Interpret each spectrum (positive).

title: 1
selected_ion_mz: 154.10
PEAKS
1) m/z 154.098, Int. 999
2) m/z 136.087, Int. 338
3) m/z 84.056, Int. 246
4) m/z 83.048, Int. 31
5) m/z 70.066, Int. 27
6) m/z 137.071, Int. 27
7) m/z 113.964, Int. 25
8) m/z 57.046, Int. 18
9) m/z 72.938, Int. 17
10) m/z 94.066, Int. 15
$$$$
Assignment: Low-mass fragments fit 70.066 C4H8N+, 57.046 C2H5N2+. RT = 1.5 min

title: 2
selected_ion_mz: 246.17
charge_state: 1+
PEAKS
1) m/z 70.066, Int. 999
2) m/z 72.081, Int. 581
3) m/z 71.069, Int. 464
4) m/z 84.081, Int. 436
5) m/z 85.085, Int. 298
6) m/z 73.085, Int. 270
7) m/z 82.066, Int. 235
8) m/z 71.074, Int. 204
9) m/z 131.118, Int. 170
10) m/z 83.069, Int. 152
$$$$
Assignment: Low-mass fragments fit 84.081 C5H10N+, 82.066 C5H8N+, 72.081 C4H10N+, 70.066 C4H8N+. RT = 1.5 min

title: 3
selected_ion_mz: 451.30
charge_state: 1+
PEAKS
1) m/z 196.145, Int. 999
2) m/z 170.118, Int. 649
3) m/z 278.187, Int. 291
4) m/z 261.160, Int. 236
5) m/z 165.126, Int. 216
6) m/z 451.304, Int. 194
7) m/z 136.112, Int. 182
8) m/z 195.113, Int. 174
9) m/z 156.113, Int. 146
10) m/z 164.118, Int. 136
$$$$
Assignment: Low-mass fragments fit 170.118 C9H16NO2+, 164.118 C9H14N3+, 156.113 C7H14N3O+, 136.112 C9H14N+. RT = 1.5 min

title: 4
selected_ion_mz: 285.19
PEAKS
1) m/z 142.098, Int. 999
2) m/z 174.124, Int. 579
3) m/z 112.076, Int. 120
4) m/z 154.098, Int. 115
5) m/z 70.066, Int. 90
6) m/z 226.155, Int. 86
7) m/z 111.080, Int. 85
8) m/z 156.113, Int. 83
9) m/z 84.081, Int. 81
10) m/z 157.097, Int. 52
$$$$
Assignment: Low-mass fragments fit 174.124 C7H16N3O2+, 84.081 C5H10N+, 70.066 C4H8N+. RT = 1.5 min

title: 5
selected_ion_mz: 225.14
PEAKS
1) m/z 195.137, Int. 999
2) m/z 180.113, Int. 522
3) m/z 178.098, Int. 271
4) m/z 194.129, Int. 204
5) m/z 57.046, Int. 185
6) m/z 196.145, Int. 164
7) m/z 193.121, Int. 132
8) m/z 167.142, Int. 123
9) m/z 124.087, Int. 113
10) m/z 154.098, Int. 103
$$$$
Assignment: No confident match or formula. RT = 1.6 min

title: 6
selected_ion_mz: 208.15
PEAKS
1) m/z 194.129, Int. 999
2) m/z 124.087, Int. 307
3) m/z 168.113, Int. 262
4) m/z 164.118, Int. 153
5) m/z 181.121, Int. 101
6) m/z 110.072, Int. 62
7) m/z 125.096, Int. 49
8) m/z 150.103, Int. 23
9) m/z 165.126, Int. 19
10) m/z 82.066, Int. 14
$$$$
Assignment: No confident match or formula. RT = 1.6 min

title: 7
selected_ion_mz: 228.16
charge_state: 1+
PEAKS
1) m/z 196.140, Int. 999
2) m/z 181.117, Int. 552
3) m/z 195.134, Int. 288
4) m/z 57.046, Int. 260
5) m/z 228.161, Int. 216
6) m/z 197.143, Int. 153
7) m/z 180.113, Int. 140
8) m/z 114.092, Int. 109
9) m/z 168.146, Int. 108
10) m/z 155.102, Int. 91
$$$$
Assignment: Low-mass fragments fit 114.092 C6H12NO+. RT = 1.6 min

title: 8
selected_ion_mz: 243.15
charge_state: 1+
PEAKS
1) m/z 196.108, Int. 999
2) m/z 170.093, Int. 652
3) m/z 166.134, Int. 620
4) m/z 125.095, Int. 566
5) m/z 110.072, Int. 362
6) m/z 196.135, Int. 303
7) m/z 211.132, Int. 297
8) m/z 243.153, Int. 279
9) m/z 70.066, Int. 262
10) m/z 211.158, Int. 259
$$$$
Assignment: Low-mass fragments fit 166.134 C9H16N3+, 70.066 C4H8N+. RT = 1.6 min

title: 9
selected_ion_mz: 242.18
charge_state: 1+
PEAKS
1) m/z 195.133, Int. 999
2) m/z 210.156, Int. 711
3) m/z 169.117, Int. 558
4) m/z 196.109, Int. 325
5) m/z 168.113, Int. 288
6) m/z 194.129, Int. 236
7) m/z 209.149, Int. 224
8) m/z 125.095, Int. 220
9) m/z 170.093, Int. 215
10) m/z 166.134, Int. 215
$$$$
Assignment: Unassigned. RT = 1.6 min

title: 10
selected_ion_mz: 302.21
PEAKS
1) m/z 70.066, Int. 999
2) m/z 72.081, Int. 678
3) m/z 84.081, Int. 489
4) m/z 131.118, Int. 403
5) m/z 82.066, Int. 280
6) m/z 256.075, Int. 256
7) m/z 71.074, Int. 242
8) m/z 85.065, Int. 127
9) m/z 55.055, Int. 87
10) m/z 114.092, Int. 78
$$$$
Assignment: Low-mass fragments fit 114.092 C6H12NO+, 85.065 C5H9O+, 84.081 C5H10N+, 82.066 C5H8N+, 72.081 C4H10N+, 70.066 C4H8N+, 55.055 C4H7+. RT = 1.6 min

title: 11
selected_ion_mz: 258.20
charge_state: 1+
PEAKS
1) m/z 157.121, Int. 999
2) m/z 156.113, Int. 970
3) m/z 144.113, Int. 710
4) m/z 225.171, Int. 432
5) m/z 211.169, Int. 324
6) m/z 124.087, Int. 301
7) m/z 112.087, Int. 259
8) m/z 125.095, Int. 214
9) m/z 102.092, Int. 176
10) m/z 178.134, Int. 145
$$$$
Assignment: Not annotated. RT = 1.6 min

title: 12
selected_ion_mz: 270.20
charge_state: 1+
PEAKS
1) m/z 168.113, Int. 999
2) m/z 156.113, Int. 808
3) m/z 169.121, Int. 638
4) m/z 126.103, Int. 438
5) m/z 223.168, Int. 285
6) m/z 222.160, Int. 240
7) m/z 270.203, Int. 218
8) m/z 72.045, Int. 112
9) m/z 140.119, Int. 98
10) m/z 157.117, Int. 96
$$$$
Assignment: Low-mass fragments fit 140.119 C7H14N3+. RT = 1.6 min

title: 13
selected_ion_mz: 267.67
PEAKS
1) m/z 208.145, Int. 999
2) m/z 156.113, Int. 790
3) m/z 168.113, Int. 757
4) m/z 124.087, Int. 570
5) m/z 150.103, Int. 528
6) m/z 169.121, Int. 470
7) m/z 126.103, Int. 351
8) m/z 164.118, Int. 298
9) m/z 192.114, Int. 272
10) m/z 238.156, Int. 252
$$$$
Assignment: Unknown. RT = 1.7 min

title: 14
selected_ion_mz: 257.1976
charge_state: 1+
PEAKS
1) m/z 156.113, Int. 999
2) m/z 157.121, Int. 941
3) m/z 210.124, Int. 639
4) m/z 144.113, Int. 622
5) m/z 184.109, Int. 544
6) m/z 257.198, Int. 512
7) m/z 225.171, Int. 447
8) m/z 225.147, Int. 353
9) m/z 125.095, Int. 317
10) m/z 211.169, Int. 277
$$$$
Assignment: Low-mass fragments fit 156.113 C7H14N3O+, 144.113 C6H14N3O+. RT = 1.7 min

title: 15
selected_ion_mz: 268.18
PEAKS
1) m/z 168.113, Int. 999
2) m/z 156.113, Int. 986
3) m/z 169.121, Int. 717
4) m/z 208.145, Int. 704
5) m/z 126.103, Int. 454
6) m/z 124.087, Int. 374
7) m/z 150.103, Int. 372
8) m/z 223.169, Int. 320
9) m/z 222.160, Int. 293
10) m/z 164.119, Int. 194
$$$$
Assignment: Low-mass fragments fit 164.119 C9H14N3+, 150.103 C8H12N3+, 124.087 C6H10N3+. RT = 1.7 min

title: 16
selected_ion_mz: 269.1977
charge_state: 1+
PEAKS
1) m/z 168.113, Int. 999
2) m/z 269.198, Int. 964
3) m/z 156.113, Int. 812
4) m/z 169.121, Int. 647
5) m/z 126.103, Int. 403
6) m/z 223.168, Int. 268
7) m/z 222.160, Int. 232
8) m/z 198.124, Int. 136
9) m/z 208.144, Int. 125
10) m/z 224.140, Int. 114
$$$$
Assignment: Low-mass fragments fit 168.113 C8H14N3O+, 156.113 C7H14N3O+. RT = 1.7 min

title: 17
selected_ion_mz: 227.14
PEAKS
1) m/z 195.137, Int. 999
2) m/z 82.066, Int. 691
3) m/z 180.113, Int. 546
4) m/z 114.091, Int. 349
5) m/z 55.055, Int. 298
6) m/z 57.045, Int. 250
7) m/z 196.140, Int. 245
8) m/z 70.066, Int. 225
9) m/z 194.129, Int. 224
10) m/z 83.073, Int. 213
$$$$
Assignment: Low-mass fragments fit 114.091 C6H12NO+, 82.066 C5H8N+, 70.066 C4H8N+, 57.045 C2H5N2+, 55.055 C4H7+. RT = 1.7 min

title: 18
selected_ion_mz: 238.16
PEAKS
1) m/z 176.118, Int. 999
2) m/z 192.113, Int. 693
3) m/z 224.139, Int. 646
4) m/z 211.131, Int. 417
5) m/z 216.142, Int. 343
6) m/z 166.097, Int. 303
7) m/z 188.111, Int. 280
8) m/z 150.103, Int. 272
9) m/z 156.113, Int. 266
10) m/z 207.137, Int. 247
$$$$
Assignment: No annotation. RT = 1.7 min

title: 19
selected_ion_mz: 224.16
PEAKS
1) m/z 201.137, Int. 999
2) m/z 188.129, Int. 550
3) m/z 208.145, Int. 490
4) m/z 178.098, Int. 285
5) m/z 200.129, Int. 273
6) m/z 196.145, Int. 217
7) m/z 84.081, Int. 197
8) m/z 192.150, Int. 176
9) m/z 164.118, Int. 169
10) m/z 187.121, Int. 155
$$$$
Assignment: No confident match or formula. RT = 1.7 min

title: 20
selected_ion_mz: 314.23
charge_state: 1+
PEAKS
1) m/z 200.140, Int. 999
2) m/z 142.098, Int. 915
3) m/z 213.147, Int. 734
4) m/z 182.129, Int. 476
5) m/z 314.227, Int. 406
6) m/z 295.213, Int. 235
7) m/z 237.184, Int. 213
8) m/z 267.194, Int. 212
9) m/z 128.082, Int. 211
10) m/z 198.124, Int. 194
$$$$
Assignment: Unknown. RT = 1.7 min

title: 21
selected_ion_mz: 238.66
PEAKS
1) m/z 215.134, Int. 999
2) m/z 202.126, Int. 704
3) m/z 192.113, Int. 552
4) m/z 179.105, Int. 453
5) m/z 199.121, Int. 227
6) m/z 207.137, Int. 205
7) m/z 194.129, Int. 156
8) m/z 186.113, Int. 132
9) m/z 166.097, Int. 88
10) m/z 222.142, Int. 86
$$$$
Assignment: Unknown. RT = 1.7 min

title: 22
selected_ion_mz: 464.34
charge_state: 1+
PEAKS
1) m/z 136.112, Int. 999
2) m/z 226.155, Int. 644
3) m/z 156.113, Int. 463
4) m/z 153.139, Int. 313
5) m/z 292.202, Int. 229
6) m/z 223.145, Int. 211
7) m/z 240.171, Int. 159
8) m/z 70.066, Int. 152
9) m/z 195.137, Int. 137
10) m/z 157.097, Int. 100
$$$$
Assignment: Low-mass fragments fit 157.097 C7H13N2O2+, 156.113 C7H14N3O+, 153.139 C9H17N2+, 136.112 C9H14N+, 70.066 C4H8N+. RT = 1.8 min

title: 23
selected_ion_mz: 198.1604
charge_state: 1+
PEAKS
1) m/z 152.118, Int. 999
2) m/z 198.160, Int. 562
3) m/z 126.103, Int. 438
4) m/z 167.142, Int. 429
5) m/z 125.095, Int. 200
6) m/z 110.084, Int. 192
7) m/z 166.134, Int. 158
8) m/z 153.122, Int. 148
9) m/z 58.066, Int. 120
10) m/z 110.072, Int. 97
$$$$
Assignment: Low-mass fragments fit 166.134 C9H16N3+, 152.118 C8H14N3+, 58.066 C3H8N+. RT = 1.8 min

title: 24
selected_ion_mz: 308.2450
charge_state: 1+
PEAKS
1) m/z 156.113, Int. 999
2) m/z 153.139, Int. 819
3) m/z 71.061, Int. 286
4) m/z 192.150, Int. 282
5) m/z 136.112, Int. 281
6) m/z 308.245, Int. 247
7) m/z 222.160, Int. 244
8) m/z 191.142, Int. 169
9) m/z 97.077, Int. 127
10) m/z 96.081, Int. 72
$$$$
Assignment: Low-mass fragments fit 156.113 C7H14N3O+, 153.139 C9H17N2+, 97.077 C5H9N2+, 96.081 C6H10N+, 71.061 C3H7N2+. RT = 1.8 min

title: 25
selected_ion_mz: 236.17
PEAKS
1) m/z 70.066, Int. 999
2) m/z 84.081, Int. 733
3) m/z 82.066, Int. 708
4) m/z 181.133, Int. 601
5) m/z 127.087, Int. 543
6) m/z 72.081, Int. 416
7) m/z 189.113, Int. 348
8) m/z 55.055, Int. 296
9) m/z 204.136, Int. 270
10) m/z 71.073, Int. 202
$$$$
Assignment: Low-mass fragments fit 72.081 C4H10N+. RT = 1.8 min

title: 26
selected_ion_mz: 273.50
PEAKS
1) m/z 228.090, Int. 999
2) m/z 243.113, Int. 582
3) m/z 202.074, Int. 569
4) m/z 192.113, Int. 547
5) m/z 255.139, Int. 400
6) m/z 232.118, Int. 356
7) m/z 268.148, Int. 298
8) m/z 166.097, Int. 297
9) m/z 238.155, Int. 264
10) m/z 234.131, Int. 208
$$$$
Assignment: No annotation. RT = 1.8 min

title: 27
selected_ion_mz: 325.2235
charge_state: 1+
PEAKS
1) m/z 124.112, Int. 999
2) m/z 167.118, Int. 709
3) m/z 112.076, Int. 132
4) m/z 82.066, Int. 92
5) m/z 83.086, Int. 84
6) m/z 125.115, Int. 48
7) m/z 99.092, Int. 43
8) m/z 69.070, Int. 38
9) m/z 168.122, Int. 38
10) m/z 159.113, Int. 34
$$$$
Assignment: Low-mass fragments fit 124.112 C8H14N+, 112.076 C6H10NO+, 83.086 C6H11+, 82.066 C5H8N+. RT = 1.8 min

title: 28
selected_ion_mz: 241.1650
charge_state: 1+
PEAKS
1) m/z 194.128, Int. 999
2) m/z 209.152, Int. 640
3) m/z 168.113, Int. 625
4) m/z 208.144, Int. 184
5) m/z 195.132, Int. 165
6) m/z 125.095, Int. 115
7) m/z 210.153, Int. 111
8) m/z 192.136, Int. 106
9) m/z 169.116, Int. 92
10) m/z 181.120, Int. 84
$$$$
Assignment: Low-mass fragments fit 168.113 C8H14N3O+. RT = 1.8 min

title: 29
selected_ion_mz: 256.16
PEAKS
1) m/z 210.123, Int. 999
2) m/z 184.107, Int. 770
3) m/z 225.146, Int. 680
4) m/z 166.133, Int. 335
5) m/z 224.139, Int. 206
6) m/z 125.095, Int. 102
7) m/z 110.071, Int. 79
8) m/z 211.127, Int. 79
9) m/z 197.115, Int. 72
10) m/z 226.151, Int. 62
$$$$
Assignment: Low-mass fragments fit 166.133 C9H16N3+, 110.071 C5H8N3+. RT = 1.8 min

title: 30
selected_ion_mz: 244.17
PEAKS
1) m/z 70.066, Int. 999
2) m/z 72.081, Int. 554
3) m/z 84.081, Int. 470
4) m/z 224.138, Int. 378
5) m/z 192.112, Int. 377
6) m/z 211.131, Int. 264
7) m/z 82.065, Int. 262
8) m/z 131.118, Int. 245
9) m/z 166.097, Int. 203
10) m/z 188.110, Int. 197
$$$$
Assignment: Low-mass fragments fit 84.081 C5H10N+, 82.065 C5H8N+, 72.081 C4H10N+, 70.066 C4H8N+. RT = 1.8 min

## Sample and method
Organism: Euphorbiaceae
Instrument: Q-Exactive Plus
Preparation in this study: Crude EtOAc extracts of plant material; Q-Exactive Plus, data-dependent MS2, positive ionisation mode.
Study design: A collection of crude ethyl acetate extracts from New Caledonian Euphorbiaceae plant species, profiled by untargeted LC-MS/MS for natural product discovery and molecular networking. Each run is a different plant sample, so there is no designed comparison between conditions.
Sample: material: plant crude extract; method: Q-Exactive Plus, ddMS2, positive mode; setting: New Caledonia; extract: ethyl acetate
Data set: New Caledonian Euphorbiaceae part1
